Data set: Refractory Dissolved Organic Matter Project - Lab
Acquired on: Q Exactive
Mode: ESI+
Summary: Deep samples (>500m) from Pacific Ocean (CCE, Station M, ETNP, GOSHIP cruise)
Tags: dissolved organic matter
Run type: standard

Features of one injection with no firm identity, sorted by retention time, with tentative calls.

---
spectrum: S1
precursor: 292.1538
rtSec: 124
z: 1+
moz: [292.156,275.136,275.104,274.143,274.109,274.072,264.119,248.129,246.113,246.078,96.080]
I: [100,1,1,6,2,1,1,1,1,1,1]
Mass differences fit H2O to 274.143. By mass alone: 96.080 C6H10N+.

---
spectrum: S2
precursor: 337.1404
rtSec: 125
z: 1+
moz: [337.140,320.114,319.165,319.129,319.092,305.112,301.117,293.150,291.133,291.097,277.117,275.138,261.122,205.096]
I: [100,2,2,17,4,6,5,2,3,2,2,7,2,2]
Mass differences fit NH3 to 320.114, H2O to 319.129, CO2 to 293.150, CH2O2 to 291.133.

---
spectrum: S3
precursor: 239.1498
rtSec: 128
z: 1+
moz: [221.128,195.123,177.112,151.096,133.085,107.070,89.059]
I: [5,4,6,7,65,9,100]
By mass alone: 151.096 C6H15O4+, 133.085 C6H13O3+, 107.070 C4H11O3+, 89.059 C4H9O2+. Often a marker: 133.085 (polyethylene glycol unit), 89.059 (polyethylene glycol unit); isomers are possible.

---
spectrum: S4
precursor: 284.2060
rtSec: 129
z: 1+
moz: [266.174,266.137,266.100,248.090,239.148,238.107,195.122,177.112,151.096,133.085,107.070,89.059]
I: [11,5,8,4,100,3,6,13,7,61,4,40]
assignment: [null,null,null,null,"C10H23O6+ (loss of C2H7N)",null,"C8H19O5+ (loss of C4H11NO)",null,"C6H15O4+","C6H13O3+",null,"C4H9O2+"]
[M+NH4]+ of C12H26O6; best candidate, uncertain: 3,6,9,12,15-Pentaoxaheptadecan-1-ol, CCOCCOCCOCCOCCOCCO. Likely class: Organooxygen compounds.
Structure candidates for C12H26O6 [M+NH4]+, most likely first: 3,6,9,12,15-Pentaoxaheptadecan-1-ol, CCOCCOCCOCCOCCOCCO (52%); other (48%)

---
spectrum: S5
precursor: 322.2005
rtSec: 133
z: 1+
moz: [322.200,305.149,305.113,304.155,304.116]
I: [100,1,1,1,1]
Tentative composition C18H28NO4+.

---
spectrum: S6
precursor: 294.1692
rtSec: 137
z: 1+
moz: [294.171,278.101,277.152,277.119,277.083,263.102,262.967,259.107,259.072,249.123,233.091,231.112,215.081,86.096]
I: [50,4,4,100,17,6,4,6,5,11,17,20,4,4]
Likely metal adduct ion.

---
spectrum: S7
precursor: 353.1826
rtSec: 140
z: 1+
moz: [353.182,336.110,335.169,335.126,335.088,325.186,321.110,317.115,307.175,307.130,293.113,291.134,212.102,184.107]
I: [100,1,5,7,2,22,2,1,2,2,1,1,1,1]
assignment: ["C16H25N4O5+ precursor",null,"C16H23N4O4+ (loss of H2O)",null,null,"C15H25N4O4+ (loss of CO)",null,null,"C15H23N4O3+ (loss of CH2O2)",null,"C14H17N2O5+ (loss of C2H8N2)",null,"C9H14N3O3+",null]
Ion formula C16H25N4O5+; adduct and structure open. This scan alone may not settle the call.

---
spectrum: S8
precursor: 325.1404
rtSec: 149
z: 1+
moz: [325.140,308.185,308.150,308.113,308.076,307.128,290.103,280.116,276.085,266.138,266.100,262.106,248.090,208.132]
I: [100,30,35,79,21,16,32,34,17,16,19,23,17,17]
Mass differences fit NH3 to 308.113, H2O + NH3 to 290.103.

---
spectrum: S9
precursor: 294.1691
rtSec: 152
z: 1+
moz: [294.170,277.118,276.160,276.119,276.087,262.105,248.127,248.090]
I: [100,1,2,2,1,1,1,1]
Tentative composition C16H24NO4+. This ion alone may not settle the call.

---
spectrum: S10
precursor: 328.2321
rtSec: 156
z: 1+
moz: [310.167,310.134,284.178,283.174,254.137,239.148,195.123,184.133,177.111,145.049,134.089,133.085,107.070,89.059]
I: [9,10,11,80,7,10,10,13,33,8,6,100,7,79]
assignment: [null,null,null,"C12H27O7+ (loss of C2H7N)",null,"C10H23O6+ (loss of C4H11NO)","C8H19O5+",null,"C8H17O4+","C6H9O4+",null,"C6H13O3+","C4H11O3+","C4H9O2+"]
Ion C14H34NO7+, likely [M+NH4]+ of C14H30O7; structure open. Likely class: Organooxygen compounds.
Structure candidates for C14H30O7 [M+NH4]+, most likely first: CCOCCOCCOCCOCCOCCOCCO (58%); other (42%)

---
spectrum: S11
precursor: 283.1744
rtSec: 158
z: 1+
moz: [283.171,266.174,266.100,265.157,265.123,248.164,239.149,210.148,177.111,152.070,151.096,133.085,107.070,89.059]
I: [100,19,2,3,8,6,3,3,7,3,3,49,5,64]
By mass alone: 152.070 C8H10NO2+, 133.085 C6H13O3+, 107.070 C4H11O3+, 89.059 C4H9O2+. Often a marker: 133.085 (polyethylene glycol unit), 89.059 (polyethylene glycol unit); isomers are possible. Candidate ion formulas, none certain: C12H27O7+ (score 0.48, explains 46%). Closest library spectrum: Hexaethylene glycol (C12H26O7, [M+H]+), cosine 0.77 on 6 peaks; too weak to name it.

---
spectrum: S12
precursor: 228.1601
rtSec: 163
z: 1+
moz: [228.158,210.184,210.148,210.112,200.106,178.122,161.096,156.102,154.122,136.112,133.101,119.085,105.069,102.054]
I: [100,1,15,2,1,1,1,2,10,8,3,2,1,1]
assignment: ["C12H22NO3+ precursor",null,"C12H20NO2+ (loss of H2O)",null,null,"C11H16NO+ (loss of CH6O2)","C11H13O+ (loss of CH9NO2)","C8H14NO2+ (loss of C4H8O)","C9H16NO+ (loss of C3H6O2)","C9H14N+ (loss of C3H8O3)","C10H13+ (loss of C2H9NO3)","C9H11+",null,null]
Ion C12H22NO3+, likely [M+H]+ of C12H21NO3; structure open.

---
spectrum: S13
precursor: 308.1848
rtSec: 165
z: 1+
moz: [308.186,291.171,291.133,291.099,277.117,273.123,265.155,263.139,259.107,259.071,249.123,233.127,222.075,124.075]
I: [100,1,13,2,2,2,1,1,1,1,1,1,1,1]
Likely metal adduct ion. This scan alone may not settle the call.

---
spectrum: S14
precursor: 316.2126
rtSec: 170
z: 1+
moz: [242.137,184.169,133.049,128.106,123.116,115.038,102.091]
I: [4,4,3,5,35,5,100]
By mass alone: 128.106 C7H14NO+, 123.116 C9H15+, 102.091 C5H12NO+.

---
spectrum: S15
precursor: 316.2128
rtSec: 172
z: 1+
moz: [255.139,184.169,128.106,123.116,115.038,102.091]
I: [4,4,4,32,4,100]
assignment: [null,"C11H22NO+","C7H14NO+","C9H15+",null,"C5H12NO+"]
Ion C16H30NO5+, likely [M+H]+ of C16H29NO5; structure open. Likely class: Fatty Acyls.
Structure candidates for C16H29NO5 [M+H]+, most likely first: COC(=O)CCC(=O)OCCN1C(C)(C)CC(O)CC1(C)C (11%); CC1(C)CC(OC(=O)CCCC(=O)O)CC(C)(C)N1CCO (in silico) (3%); COC(=O)CCC(=O)OC1CC(C)(C)N(CCO)C(C)(C)C1 (in silico) (3%); other (83%)

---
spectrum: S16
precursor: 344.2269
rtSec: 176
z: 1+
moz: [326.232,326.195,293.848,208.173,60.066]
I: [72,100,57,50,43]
Ion formula C14H34NO8+; adduct and structure open. This scan alone may not settle the call.

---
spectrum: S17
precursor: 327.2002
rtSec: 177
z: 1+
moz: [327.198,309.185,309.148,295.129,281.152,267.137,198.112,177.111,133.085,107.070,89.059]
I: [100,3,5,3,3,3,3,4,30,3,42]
Candidate ion formulas, none certain: C14H31O8+ (score 0.65, explains 59%). The first would be C14H30O8 as [M+H]+. Under C14H31O8+: peaks explained: 177.111 C8H17O4+, 133.085 C6H13O3+, 107.070 C4H11O3+, 89.059 C4H9O2+.

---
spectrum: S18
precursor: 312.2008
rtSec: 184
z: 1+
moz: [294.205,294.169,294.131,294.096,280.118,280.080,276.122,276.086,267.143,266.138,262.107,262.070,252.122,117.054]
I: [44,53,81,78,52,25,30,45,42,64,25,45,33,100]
Tentative composition C13H30NO7+. This scan alone may not settle the call.

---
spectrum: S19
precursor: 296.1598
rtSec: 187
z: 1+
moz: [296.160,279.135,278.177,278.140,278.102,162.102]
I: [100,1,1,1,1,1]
Tentative composition C14H22N3O4+.

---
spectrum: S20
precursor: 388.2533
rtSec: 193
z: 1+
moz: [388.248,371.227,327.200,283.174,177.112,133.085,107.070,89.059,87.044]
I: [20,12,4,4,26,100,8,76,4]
assignment: ["C16H38NO9+ precursor","C16H35O9+ (loss of NH3)","C14H31O8+ (*OCCOCCOCCOCCOCCOCCOCCO)",null,"C8H17O4+ (*CCOCCOCCOCCO)","C6H13O3+ (*CCOCCOCCO)","C4H11O3+ (*OCCOCCO)","C4H9O2+ (*CCOCCO)",null]
[M+NH4]+ of C16H34O9, probably Octaethylene glycol, OCCOCCOCCOCCOCCOCCOCCOCCO. Likely class: Organooxygen compounds.
Structure candidates for C16H34O9 [M+NH4]+, most likely first: Octaethylene glycol, OCCOCCOCCOCCOCCOCCOCCOCCO (89%); other (11%)

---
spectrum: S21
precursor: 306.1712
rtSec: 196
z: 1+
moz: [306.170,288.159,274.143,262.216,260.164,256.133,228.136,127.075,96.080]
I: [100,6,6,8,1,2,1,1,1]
Mass differences fit H2O to 288.159, CH4O to 274.143. By mass alone: 127.075 C7H11O2+, 96.080 C6H10N+.

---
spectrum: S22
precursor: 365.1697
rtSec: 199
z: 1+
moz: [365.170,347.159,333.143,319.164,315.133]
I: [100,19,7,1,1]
assignment: ["C18H25N2O6+ precursor","C18H23N2O5+ (loss of H2O)","C17H21N2O5+ (loss of CH4O)","C17H23N2O4+ (loss of CH2O2)","C17H19N2O4+ (loss of CH6O2)"]
Ion C18H25N2O6+, likely [M+H]+ of C18H24N2O6; structure open.

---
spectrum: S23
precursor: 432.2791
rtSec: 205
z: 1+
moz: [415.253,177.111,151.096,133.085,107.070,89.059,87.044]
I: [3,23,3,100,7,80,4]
assignment: [null,"C8H17O4+ (*CCOCCOCCOCCO)",null,"C6H13O3+ (*CCOCCOCCO)","C4H11O3+ (*OCCOCCO)","C4H9O2+ (*CCOCCO)",null]
[M+NH4]+ of C18H38O10, probably Nonaethylene glycol, OCCOCCOCCOCCOCCOCCOCCOCCOCCO. Likely class: Organooxygen compounds.
Structure candidates for C18H38O10 [M+NH4]+, most likely first: Nonaethylene glycol, OCCOCCOCCOCCOCCOCCOCCOCCOCCO (88%); other (12%)

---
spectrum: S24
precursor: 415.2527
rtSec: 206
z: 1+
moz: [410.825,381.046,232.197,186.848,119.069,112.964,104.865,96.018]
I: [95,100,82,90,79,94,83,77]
Ion formula C18H39O10+; adduct and structure open. This scan alone may not settle the call.

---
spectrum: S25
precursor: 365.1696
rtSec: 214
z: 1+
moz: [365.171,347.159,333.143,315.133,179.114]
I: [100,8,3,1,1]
assignment: ["C18H25N2O6+ precursor","C18H23N2O5+ (loss of H2O)","C17H21N2O5+ (loss of CH4O)","C17H19N2O4+ (loss of CH6O2)",null]
Ion C18H25N2O6+, likely [M+H]+ of C18H24N2O6; structure open.

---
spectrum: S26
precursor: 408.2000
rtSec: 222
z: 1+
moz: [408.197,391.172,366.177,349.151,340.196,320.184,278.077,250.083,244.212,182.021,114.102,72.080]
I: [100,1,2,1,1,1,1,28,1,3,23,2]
By mass alone: 114.102 C5H12N3+, 72.080 C4H10N+. Candidate ion formulas, none certain: C16H31ClN5O5+ (score 0.09, explains 100%).

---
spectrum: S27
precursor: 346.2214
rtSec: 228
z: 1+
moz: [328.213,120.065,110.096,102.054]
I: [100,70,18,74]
assignment: [null,"C4H10NO3+","C7H12N+","C4H8NO2+"]
Ion C17H32NO6+, likely [M+H]+ of C17H31NO6; structure open.
Structure candidates for C17H31NO6 [M+H]+, most likely first: CC(O)C(NC(=O)CCCCCCCCCCCC(=O)O)C(=O)O (30%); COC(=O)CCCCCCCCCCC(=O)NC(C(=O)O)C(C)O (6%); 3-hydroxylauroyl glutamic acid, CCCCCCCCCC(O)CC(=O)NC(CCC(=O)O)C(=O)O (in silico) (4%); other (60%)

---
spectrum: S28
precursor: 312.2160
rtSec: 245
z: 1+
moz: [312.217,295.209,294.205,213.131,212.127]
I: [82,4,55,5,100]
assignment: ["C17H30NO4+ precursor",null,"C17H28NO3+ (loss of H2O)",null,"C11H18NO3+"]
Tentative composition C17H30NO4+.

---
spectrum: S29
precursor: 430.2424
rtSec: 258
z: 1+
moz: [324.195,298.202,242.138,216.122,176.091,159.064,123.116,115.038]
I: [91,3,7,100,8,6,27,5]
assignment: [null,null,"C12H20NO4+","C10H18NO4+","C7H14NO4+","C7H11O4+","C9H15+","C5H7O3+"]
[M+H]+ of C21H35NO8; best candidate, uncertain: COC(=O)CCC(=O)OCCN1C(C)(C)CC(OC(=O)CCC(=O)OC)CC1(C)C. Likely class: Carboxylic acids and derivatives.
Structure candidates for C21H35NO8 [M+H]+, most likely first: COC(=O)CCC(=O)OCCN1C(C)(C)CC(OC(=O)CCC(=O)OC)CC1(C)C (64%); CC1(C)CC(OC(=O)CCCC(=O)O)CC(C)(C)N1CCOC(=O)CCCC(=O)O (in silico) (3%); other (33%)
